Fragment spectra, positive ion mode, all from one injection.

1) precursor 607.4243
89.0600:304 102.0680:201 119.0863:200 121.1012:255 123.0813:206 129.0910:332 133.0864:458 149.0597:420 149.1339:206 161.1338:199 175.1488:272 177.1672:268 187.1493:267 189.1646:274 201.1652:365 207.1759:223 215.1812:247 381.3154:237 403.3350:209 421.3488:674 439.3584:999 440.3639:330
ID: C35H59O8+; most likely C35H58O8 as [M+H]+. No structure assigned. Likely class: Prenol lipids. This scan alone may not settle the call. Estimated probability 0.82. RT = 361 s.
Chance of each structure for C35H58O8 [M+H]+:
0.11 CC1(C)CC2C3=CCC4C5(C)CCC(O)C(C)(CO)C5CCC4(C)C3(C)CCC2(C)C(OC2OCC(O)C(O)C2O)C1O
0.04 CC1(C)CC2C3=CCC4C5(C)CCC(O)C(C)(CO)C5CCC4(C)C3(C)CCC2(C)C(O)C1OC1OCC(O)C(O)C1O
0.85 something else

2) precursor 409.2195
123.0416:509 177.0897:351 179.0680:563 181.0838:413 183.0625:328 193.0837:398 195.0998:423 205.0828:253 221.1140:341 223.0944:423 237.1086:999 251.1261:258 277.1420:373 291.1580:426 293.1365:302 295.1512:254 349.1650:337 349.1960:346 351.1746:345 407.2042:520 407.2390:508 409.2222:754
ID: Candidate ion formulas, none certain: C20H34NaO7+, score 0.10. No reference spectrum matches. RT = 784 s

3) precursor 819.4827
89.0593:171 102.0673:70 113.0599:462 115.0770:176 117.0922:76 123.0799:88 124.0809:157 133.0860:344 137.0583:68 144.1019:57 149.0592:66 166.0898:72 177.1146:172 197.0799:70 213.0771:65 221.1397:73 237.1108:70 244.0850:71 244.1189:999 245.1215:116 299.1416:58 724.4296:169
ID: By mass alone: 117.0922 C6H13O2+, 115.0770 C6H11O2+, 89.0593 C4H9O2+. Possible markers: 89.0593 (polyethylene glycol unit). No formula scored well. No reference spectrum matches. RT = 354 s

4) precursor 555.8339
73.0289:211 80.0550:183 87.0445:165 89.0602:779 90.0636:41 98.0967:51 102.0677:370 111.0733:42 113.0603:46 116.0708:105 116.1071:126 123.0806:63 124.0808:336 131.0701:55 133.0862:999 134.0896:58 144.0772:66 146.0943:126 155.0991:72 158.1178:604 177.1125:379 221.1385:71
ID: By mass alone: 116.0708 C5H10NO2+, 98.0967 C6H12N+, 89.0602 C4H9O2+, 87.0445 C4H7O2+, 73.0289 C3H5O2+. Possible markers: 89.0602 (polyethylene glycol unit). No formula scored well. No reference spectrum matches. RT = 309 s

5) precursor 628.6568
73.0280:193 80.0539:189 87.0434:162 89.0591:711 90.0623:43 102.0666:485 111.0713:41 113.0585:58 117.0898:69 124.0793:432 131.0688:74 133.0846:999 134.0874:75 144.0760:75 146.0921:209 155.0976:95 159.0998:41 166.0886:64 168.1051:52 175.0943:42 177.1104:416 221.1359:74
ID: By mass alone: 144.0760 C5H10N3O2+, 89.0591 C4H9O2+, 87.0434 C4H7O2+, 73.0280 C3H5O2+. Possible markers: 89.0591 (polyethylene glycol unit). No formula scored well. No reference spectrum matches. RT = 338 s

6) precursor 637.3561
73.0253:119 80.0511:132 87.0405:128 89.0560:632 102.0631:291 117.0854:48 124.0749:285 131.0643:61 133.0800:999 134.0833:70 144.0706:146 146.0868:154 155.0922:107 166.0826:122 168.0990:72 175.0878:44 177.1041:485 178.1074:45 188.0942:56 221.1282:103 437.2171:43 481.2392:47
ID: Best ion formula, uncertain: C32H54NaO11+. Another ion of the same compound would help confirm this. Some main peaks are unassigned, so the spectrum may be mixed. RT = 315 s

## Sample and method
Organism: Homo sapiens
Acquired on: maXis
Extract: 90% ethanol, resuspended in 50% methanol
Material: feces (swab extract)
Method: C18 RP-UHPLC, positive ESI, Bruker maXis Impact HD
Study: feeding study
Accession: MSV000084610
